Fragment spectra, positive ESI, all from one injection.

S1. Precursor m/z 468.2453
strong (>30%): 120.081 [C8H10N+] 468.249 [C21H34N5O7+ (precursor)] 70.066 [C4H8N+] 110.072 [C5H8N3+] 156.077 [C6H10N3O2+] 72.081 [C4H10N+] 86.097 [C5H12N+]
medium (5-30%): 219.149 [C13H19N2O+] 112.087 [C5H10N3+] 136.076 [C8H10NO+]
Call: Tentative composition C21H34N5O7+. This ion alone may not settle the call. Estimated probability 0.86. Retention time: 54 s.

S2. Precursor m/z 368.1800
strong (>30%): 159.113 [C7H15N2O2+] 70.066 [C4H8N+]
medium (5-30%): 120.081 [C8H10N+] 110.071 [C5H8N3+] 127.087 [C6H11N2O+] 72.081 [C4H10N+] 187.108 [C8H15N2O3+] 136.076 [C8H10NO+] 155.082 [C7H11N2O2+] 86.097 [C5H12N+]
Call: C15H27N3NaO6+; most likely C15H27N3O6 as [M+Na]+. No structure assigned. This ion alone may not settle the call. Estimated probability 0.81. Retention time: 54 s.

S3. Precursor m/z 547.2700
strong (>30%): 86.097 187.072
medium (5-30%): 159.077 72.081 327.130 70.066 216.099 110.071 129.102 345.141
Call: Fragments with one fitting formula: 110.071 C5H8N3+, 86.097 C5H12N+, 72.081 C4H10N+, 70.066 C4H8N+. Possible markers: 110.071 (histidine immonium), 86.097 (leucine or isoleucine immonium), 70.066 (proline immonium). No formula scored well. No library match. Retention time: 57 s.

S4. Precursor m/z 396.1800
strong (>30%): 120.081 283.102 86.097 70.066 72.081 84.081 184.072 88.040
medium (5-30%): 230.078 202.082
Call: Fragments with one fitting formula: 120.081 C8H10N+, 88.040 C3H6NO2+, 86.097 C5H12N+, 84.081 C5H10N+, 72.081 C4H10N+, 70.066 C4H8N+. Possible markers: 120.081 (phenylalanine immonium), 84.081 (lysine or pipecolate immonium), 70.066 (proline immonium). Formula candidates: C15H30N3O7S+, score 0.41. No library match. Retention time: 58 s.

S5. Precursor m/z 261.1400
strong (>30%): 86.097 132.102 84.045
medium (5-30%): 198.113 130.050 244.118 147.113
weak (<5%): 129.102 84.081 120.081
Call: Fragments with one fitting formula: 147.113 C6H15N2O2+, 132.102 C6H14NO2+, 86.097 C5H12N+, 84.045 C4H6NO+. Possible markers: 86.097 (leucine or isoleucine immonium), 84.045 (glutamate or glutamine fragment). No formula scored well. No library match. Retention time: 57 s.

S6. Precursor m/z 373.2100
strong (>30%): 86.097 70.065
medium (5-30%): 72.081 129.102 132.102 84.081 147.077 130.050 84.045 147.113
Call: Fragments with one fitting formula: 147.113 C6H15N2O2+, 147.077 C5H11N2O3+, 132.102 C6H14NO2+, 130.050 C5H8NO3+, 86.097 C5H12N+, 84.081 C5H10N+, 84.045 C4H6NO+, 72.081 C4H10N+, 70.065 C4H8N+. Possible markers: 86.097 (leucine or isoleucine immonium), 84.081 (lysine or pipecolate immonium), 84.045 (glutamate or glutamine fragment). No formula scored well. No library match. Retention time: 57 s.

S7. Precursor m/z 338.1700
strong (>30%): 72.081 [C4H10N+] 120.081 [C8H10N+] 86.097 [C5H12N+] 129.102 70.065 [C4H8N+] 84.081 [C5H10N+]
medium (5-30%): 166.087 [C9H12NO2+] 127.050 [C5H7N2O2+] 136.076 [C8H10NO+] 182.081 [C9H12NO3+]
Call: [M+H]+ of C16H23N3O5; a weak lead is Val-Gly-Tyr, CC(C)C(N)C(=O)NCC(=O)NC(Cc1ccc(O)cc1)C(=O)O or something close to it. Estimated probability 0.52. Retention time: 55 s.
Possible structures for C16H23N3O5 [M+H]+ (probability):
  Val-Gly-Tyr, CC(C)C(N)C(=O)NCC(=O)NC(Cc1ccc(O)cc1)C(=O)O, p=0.34
  Gly-Val-Tyr, CC(C)C(NC(=O)CN)C(=O)NC(Cc1ccc(O)cc1)C(=O)O, p=0.08
  other, p=0.58

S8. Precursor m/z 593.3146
strong (>30%): 86.097 [C5H12N+] 74.060 [C3H8NO+] 242.114 [C10H16N3O4+] 70.066 [C4H8N+] 159.077 [C6H11N2O3+]
medium (5-30%): 260.125 [C10H18N3O5+] 203.103 [C8H15N2O4+] 84.081 [C5H10N+] 129.102 187.145 [C9H19N2O2+]
Call: Tentative composition C24H45N6O11+. This ion alone may not settle the call. Estimated probability 0.52. Retention time: 55 s.

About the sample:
Organism or sample type: Mus musculus
Acquired on: Q Exactive
Extract: methanol-water (1:1)
Material: jejunum
Method: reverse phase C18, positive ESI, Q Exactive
Project: ABX 3D Mouse Plates 1-16
MassIVE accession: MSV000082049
